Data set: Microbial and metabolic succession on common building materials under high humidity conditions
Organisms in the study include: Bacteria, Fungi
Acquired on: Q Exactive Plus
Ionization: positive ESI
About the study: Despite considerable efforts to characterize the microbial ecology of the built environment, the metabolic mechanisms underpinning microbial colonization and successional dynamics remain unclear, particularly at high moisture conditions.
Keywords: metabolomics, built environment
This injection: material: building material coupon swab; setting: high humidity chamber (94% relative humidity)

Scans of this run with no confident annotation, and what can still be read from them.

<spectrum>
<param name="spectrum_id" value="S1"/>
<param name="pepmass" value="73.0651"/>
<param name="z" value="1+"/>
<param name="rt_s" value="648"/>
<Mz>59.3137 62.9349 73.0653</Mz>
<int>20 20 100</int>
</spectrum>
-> Ion formula C4H9O+; adduct and structure open. A better scan would help confirm this.

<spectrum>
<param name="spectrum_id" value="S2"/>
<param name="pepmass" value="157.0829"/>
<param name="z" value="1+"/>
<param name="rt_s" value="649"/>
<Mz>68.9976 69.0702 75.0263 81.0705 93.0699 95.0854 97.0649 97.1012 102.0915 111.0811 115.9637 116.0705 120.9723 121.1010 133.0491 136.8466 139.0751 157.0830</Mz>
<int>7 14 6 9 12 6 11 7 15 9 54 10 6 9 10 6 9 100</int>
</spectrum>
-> Best ion formula, uncertain: C6H14NaO3+. This ion alone may not settle the call.

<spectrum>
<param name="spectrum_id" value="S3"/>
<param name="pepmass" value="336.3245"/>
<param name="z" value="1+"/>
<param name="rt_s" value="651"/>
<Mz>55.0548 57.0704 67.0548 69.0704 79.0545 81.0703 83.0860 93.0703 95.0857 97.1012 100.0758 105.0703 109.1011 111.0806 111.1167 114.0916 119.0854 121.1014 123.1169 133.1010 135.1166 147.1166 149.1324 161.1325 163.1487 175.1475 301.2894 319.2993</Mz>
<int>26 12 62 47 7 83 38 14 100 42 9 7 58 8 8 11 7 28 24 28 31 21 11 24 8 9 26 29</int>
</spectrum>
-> A weak lead: FA 22:2 amide, C22H41NO, [M+H]+. (p = 0.91).
Peak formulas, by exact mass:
319.2993 = C22H39O+ loss of NH3
301.2894 = C22H37+ loss of H2O + NH3
175.1475 = C13H19+ loss of C9H23NO
163.1487 = C12H19+ loss of C10H23NO
161.1325 = C12H17+ loss of C10H25NO
149.1324 = C11H17+ loss of C11H25NO
147.1166 = C11H15+ loss of C11H27NO
135.1166 = C10H15+
133.1010 = C10H13+
123.1169 = C9H15+
121.1014 = C9H13+
119.0854 = C9H11+
114.0916 = C6H12NO+
111.1167 = C8H15+
111.0806 = C7H11O+
109.1011 = C8H13+
105.0703 = C8H9+
100.0758 = C5H10NO+
97.1012 = C7H13+
95.0857 = C7H11+
93.0703 = C7H9+
83.0860 = C6H11+
81.0703 = C6H9+
79.0545 = C6H7+
69.0704 = C5H9+
67.0548 = C5H7+
57.0704 = C4H9+
55.0548 = C4H7+

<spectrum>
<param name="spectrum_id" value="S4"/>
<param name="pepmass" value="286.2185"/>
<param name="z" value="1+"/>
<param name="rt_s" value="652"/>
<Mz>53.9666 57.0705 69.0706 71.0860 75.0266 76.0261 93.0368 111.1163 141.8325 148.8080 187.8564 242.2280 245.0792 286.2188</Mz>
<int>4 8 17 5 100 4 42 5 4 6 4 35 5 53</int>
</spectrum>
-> Precursor loses CO2 to 242.2280. Fragments with one fitting formula: 111.1163 C8H15+, 69.0706 C5H9+, 57.0705 C4H9+.

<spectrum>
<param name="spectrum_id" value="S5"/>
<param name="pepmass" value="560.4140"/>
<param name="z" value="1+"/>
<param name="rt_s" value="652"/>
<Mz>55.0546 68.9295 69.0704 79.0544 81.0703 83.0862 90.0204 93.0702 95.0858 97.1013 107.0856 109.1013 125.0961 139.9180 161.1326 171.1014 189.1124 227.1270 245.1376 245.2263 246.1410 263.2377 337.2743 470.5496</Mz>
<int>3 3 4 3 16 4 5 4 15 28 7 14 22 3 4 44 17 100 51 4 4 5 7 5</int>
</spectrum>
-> Best ion formula, uncertain: C30H58NO8+.
Peak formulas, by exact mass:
337.2743 = C21H37O3+
263.2377 = C18H31O+
245.2263 = C18H29+
245.1376 = C12H21O5+
227.1270 = C12H19O4+
189.1124 = C9H17O4+
171.1014 = C9H15O3+
161.1326 = C12H17+
125.0961 = C8H13O+
109.1013 = C8H13+
107.0856 = C8H11+
97.1013 = C7H13+
95.0858 = C7H11+
83.0862 = C6H11+
81.0703 = C6H9+

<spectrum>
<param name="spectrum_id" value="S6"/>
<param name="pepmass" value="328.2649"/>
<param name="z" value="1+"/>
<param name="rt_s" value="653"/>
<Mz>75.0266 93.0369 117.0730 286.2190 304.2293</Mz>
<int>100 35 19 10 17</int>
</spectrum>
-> Precursor loses C3H6 to 286.2190. Tentative formulas, best first: C19H38NOS+ 0.31.

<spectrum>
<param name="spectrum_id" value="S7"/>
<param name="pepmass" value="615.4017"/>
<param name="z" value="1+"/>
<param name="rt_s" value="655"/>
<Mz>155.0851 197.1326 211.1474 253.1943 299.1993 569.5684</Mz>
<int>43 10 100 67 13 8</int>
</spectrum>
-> Fragments with one fitting formula: 155.0851 C12H11+. Tentative formulas, best first: C40H55O5+ 0.27.

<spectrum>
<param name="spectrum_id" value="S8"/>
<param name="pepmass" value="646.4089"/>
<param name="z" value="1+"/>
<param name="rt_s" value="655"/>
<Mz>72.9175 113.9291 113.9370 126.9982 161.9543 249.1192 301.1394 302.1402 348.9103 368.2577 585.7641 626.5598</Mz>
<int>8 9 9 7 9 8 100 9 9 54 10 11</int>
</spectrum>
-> Best ion formula, uncertain: C40H56NO6+. This ion alone may not settle the call. Some main peaks are unassigned, so the spectrum may be mixed.

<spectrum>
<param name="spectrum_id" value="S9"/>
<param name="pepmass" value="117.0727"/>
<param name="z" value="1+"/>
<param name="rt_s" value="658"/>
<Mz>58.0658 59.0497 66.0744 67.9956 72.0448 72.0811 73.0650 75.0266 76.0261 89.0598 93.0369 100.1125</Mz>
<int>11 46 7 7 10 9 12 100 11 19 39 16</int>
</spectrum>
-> Precursor loses C3H6 to 75.0266.

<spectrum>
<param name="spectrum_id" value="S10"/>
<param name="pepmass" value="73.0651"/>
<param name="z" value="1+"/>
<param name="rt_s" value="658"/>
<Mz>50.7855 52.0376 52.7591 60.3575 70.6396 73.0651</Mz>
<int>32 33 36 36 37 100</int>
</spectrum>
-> Ion formula C4H9O+; adduct and structure open. Possibly formed in the source. Some main peaks are unassigned, so the spectrum may be mixed.

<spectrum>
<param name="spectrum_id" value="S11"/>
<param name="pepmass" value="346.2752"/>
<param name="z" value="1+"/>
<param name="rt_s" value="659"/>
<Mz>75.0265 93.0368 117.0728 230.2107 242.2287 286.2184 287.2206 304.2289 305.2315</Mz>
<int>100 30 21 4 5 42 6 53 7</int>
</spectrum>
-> Precursor loses C3H6 to 304.2289. Tentative formulas, best first: C19H40NO2S+ 0.10.

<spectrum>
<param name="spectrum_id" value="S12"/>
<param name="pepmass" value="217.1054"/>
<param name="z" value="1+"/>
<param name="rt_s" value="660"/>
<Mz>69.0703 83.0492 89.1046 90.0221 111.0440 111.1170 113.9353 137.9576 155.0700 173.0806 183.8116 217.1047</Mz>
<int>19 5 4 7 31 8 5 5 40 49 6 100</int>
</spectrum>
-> Fragments with one fitting formula: 111.1170 C8H15+. Tentative formulas, best first: C10H17O5+ 0.40.

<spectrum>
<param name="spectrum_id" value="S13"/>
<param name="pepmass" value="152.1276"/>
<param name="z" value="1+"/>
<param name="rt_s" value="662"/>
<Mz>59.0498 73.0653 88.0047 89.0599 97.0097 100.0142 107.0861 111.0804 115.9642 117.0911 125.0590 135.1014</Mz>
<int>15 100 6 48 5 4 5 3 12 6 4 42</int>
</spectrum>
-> [M+NH4]+ of C6H14O3, probably 2-(2-Ethoxyethoxy)ethanol, CCOCCOCCO. (p = 0.80).
Peak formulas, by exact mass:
135.1014 = C6H15O3+ loss of NH3
117.0911 = C6H13O2+ loss of H2O + NH3
89.0599 = C4H9O2+ loss of C2H9NO
73.0653 = C4H9O+ loss of C2H9NO2
59.0498 = C3H7O+ loss of C3H11NO2
Structure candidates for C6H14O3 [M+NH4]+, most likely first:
2-(2-Ethoxyethoxy)ethanol, CCOCCOCCO: 0.80
other: 0.20

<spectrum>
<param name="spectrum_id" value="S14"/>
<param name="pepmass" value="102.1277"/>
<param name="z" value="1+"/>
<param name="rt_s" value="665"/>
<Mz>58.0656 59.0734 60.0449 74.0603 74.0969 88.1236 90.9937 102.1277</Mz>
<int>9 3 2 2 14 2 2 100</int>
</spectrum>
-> Ion C6H16N+, likely [M+H]+ of C6H15N; structure open. Class: Organonitrogen compounds. (p = 0.87).
Peak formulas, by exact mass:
102.1277 = precursor
74.0969 = C4H12N+ loss of C2H4
58.0656 = C3H8N+ loss of C3H8
Structure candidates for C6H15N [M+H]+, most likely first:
Triethylamine, CCN(CC)CC: 0.56
other: 0.44

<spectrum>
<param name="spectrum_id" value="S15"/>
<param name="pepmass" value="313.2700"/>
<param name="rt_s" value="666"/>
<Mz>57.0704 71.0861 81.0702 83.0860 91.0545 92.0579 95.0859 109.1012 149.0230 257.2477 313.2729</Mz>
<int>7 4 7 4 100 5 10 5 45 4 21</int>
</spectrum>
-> A weak lead: MG 16:0, C19H38O4, [M+H-H2O]+. (p = 0.57).
Peak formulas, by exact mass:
313.2729 = precursor
257.2477 = C16H33O2+ loss of C3H4O
109.1012 = C8H13+
95.0859 = C7H11+
91.0545 = C7H7+
83.0860 = C6H11+
81.0702 = C6H9+
71.0861 = C5H11+
57.0704 = C4H9+

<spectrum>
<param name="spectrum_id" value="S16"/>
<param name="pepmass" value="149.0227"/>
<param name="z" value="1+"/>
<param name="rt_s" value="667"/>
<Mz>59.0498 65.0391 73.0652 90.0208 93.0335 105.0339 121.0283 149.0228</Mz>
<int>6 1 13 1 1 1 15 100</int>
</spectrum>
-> Ion formula C8H5O3+; adduct and structure open.

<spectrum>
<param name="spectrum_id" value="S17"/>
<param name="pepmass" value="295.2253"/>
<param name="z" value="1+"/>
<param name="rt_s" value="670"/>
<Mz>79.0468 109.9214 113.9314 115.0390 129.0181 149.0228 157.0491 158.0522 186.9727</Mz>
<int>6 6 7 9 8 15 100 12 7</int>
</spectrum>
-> Best ion formula, uncertain: C18H31O3+. This ion alone may not settle the call. Some main peaks are unassigned, so the spectrum may be mixed.

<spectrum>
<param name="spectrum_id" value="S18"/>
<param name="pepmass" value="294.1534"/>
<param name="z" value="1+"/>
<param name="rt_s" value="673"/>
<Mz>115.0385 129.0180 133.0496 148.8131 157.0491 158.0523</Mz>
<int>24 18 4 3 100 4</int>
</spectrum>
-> [M+NH4]+ of C12H20O7, probably Triethyl citrate, CCOC(=O)CC(O)(CC(=O)OCC)C(=O)OCC. (p = 0.87).
Peak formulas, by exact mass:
157.0491 = C7H9O4+ loss of C5H15NO3
129.0180 = C5H5O4+ loss of C7H19NO3
115.0385 = C5H7O3+ loss of C7H17NO4
Structure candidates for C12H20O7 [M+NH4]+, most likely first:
Triethyl citrate, CCOC(=O)CC(O)(CC(=O)OCC)C(=O)OCC: 0.87
other: 0.13

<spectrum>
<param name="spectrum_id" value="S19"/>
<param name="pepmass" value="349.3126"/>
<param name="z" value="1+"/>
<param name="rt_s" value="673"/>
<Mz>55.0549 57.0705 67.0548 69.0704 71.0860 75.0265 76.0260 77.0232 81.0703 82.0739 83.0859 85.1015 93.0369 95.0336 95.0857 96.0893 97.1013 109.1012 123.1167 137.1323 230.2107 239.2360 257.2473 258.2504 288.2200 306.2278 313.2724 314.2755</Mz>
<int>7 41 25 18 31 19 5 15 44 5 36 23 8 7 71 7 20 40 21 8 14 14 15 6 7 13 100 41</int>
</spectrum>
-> Probably MG 16:0, C19H38O4, as [M+NH4]+. The selected precursor is its M+1 isotope peak. (p = 0.72)
